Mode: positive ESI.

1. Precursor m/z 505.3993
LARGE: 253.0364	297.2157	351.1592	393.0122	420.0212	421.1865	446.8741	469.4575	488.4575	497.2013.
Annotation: Ion formula probably C30H53N2O4+. A better scan would help confirm this. Retention 1507 s.

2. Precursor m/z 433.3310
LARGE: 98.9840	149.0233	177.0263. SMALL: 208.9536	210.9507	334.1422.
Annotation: Ion formula probably C27H45O4+. Retention 1559 s.
Chance of each structure for C27H44O4 [M+H]+: 2-O-decyl 1-O-nonyl benzene-1,2-dicarboxylate, CCCCCCCCCCOC(=O)c1ccccc1C(=O)OCCCCCCCCC, p=16% | something else, p=84%
Assigned peaks: 149.0233 C8H5O3+

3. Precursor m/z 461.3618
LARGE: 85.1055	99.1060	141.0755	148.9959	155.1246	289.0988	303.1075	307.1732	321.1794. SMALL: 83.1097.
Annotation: Ion formula probably C29H49O4+. This ion alone may not settle the call. Some main peaks are unassigned, so the spectrum may be mixed. Retention 1595 s.

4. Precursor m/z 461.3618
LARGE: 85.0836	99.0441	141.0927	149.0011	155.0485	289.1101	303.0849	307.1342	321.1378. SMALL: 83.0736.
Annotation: The ion is C29H49O4+. A better scan would help confirm this. Some main peaks are unassigned, so the spectrum may be mixed. Retention 1575 s.

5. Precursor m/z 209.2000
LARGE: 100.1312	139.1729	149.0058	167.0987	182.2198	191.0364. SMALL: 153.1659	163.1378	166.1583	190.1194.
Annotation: Ion formula probably C13H25N2+. A better scan would help confirm this. Some main peaks are unassigned, so the spectrum may be mixed. Retention 1521 s.

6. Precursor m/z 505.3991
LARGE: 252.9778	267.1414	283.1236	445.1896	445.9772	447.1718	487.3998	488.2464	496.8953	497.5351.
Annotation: Ion formula probably C30H53N2O4+. A better scan would help confirm this. Some main peaks are unassigned, so the spectrum may be mixed. Retention 1609 s.

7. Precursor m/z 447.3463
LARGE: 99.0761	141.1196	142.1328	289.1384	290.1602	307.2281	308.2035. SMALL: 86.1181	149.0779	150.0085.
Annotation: Ion formula probably C28H47O4+. Some main peaks are unassigned, so the spectrum may be mixed. Retention 1550 s.

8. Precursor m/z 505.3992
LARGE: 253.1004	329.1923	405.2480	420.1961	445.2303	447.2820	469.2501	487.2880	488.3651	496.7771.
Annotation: Reads as siloxane background ion. A better scan would help confirm this. Retention 1517 s.

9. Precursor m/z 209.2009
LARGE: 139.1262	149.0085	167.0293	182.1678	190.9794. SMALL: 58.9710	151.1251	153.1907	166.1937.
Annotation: The ion is C13H25N2+. A better scan would help confirm this. Some main peaks are unassigned, so the spectrum may be mixed. Retention 1592 s.

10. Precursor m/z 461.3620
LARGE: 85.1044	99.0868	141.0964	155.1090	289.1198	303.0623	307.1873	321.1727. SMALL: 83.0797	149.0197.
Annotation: The ion is C29H49O4+. A better scan would help confirm this. Some main peaks are unassigned, so the spectrum may be mixed. Retention 1493 s.

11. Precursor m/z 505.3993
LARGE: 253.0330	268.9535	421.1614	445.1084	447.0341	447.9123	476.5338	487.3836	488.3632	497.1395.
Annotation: Ion formula probably C30H53N2O4+. A better scan would help confirm this. Retention 1480 s.

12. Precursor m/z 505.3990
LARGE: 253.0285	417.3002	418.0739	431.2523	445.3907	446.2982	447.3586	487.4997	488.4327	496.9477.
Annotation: Ion formula probably C30H53N2O4+. A better scan would help confirm this. Retention 1588 s.

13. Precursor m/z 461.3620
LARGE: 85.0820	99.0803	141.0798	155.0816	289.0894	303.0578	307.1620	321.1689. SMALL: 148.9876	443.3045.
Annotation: The ion is C29H49O4+. A better scan would help confirm this. Some main peaks are unassigned, so the spectrum may be mixed. Retention 1544 s.

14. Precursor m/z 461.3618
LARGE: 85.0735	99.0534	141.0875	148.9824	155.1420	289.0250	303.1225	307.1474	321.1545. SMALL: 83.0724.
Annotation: Ion formula probably C29H49O4+. A better scan would help confirm this. Some main peaks are unassigned, so the spectrum may be mixed. Retention 1605 s.

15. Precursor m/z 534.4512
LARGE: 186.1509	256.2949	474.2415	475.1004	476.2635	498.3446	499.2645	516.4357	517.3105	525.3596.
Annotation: Ion formula probably C33H60NO4+. Retention 1557 s.

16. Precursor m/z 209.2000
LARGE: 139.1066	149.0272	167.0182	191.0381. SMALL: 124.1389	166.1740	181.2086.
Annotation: Ion formula probably C13H25N2+. A better scan would help confirm this. Some main peaks are unassigned, so the spectrum may be mixed. Retention 1551 s.

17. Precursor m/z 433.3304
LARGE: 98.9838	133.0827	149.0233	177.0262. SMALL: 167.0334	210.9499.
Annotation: Ion formula probably C27H45O4+. Retention 1596 s.
Chance of each structure for C27H44O4 [M+H]+: 2-O-decyl 1-O-nonyl benzene-1,2-dicarboxylate, CCCCCCCCCCOC(=O)c1ccccc1C(=O)OCCCCCCCCC, p=16% | something else, p=84%
Assigned peaks: 149.0233 C8H5O3+

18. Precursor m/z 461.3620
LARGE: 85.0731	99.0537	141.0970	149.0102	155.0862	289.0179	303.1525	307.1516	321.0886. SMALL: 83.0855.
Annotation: The ion is C29H49O4+. A better scan would help confirm this. Some main peaks are unassigned, so the spectrum may be mixed. Retention 1534 s.

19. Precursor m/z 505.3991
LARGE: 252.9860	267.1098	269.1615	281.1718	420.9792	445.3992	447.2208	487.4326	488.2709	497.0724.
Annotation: Ion formula probably C30H53N2O4+. A better scan would help confirm this. Some main peaks are unassigned, so the spectrum may be mixed. Retention 1599 s.

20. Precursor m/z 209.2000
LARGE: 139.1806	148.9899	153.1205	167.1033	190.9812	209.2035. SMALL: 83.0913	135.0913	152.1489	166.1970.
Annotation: Ion formula probably C13H25N2+. A better scan would help confirm this. Some main peaks are unassigned, so the spectrum may be mixed. Retention 1492 s.

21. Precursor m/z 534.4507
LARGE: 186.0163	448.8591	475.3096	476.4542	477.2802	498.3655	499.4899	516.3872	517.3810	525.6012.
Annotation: Ion formula probably C33H60NO4+. A better scan would help confirm this. Retention 1519 s.

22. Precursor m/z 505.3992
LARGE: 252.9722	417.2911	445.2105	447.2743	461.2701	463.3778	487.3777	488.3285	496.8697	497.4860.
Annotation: Ion formula probably C30H53N2O4+. A better scan would help confirm this. Retention 1579 s.

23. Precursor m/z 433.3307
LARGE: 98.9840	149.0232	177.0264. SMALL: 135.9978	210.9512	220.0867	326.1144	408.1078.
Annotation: Ion formula probably C27H45O4+. Retention 1521 s.
Chance of each structure for C27H44O4 [M+H]+: 2-O-decyl 1-O-nonyl benzene-1,2-dicarboxylate, CCCCCCCCCCOC(=O)c1ccccc1C(=O)OCCCCCCCCC, p=16% | something else, p=84%
Assigned peaks: 149.0232 C8H5O3+

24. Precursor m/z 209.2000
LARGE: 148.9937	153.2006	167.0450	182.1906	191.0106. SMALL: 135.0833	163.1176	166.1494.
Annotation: Ion formula probably C13H25N2+. A better scan would help confirm this. Some main peaks are unassigned, so the spectrum may be mixed. Retention 1573 s.

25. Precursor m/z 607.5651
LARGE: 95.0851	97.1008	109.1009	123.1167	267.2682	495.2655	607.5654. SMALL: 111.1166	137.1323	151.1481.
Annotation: Likely formula C39H76O5 ([M+H-H2O]+, ion C39H75O4+). Retention 1508 s.
Assigned peaks: 607.5654 C39H75O4+ (precursor) | 267.2682 C18H35O+ | 151.1481 C11H19+ | 137.1323 C10H17+ | 123.1167 C9H15+ | 111.1166 C8H15+ | 109.1009 C8H13+ | 97.1008 C7H13+ | 95.0851 C7H11+

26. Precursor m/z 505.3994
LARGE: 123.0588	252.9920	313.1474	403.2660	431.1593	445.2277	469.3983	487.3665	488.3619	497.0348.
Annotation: Ion formula probably C30H53N2O4+. A better scan would help confirm this. Retention 1489 s.

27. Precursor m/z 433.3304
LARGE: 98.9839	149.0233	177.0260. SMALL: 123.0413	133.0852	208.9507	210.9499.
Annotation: Ion formula probably C27H45O4+. Retention 1538 s.
Chance of each structure for C27H44O4 [M+H]+: 2-O-decyl 1-O-nonyl benzene-1,2-dicarboxylate, CCCCCCCCCCOC(=O)c1ccccc1C(=O)OCCCCCCCCC, p=16% | something else, p=84%
Assigned peaks: 149.0233 C8H5O3+

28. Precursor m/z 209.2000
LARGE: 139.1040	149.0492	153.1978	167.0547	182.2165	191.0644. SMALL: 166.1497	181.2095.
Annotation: Ion formula probably C13H25N2+. A better scan would help confirm this. Some main peaks are unassigned, so the spectrum may be mixed. Retention 1511 s.

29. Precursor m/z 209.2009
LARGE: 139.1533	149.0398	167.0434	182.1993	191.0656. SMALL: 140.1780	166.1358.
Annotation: The ion is C13H25N2+. A better scan would help confirm this. Some main peaks are unassigned, so the spectrum may be mixed. Retention 1483 s.

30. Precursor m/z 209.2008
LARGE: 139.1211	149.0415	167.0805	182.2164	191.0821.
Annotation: The ion is C13H25N2+. A better scan would help confirm this. Some main peaks are unassigned, so the spectrum may be mixed. Retention 1531 s.

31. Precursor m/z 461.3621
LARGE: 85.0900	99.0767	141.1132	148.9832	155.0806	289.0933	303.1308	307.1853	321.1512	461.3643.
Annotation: The ion is C29H49O4+. A better scan would help confirm this. Some main peaks are unassigned, so the spectrum may be mixed. Retention 1484 s.

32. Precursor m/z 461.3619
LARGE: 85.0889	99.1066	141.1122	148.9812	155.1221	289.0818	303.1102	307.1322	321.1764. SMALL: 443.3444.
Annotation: Ion formula probably C29H49O4+. A better scan would help confirm this. Some main peaks are unassigned, so the spectrum may be mixed. Retention 1565 s.

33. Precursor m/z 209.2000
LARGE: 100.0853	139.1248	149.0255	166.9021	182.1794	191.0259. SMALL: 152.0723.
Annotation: Ion formula probably C13H25N2+. A better scan would help confirm this. Some main peaks are unassigned, so the spectrum may be mixed. Retention 1603 s.

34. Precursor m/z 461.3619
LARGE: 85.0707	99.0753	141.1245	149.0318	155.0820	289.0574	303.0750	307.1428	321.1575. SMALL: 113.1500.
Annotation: The ion is C29H49O4+. A better scan would help confirm this. Some main peaks are unassigned, so the spectrum may be mixed. Retention 1514 s.

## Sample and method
MS platform: LTQ Velos ETD
Preparation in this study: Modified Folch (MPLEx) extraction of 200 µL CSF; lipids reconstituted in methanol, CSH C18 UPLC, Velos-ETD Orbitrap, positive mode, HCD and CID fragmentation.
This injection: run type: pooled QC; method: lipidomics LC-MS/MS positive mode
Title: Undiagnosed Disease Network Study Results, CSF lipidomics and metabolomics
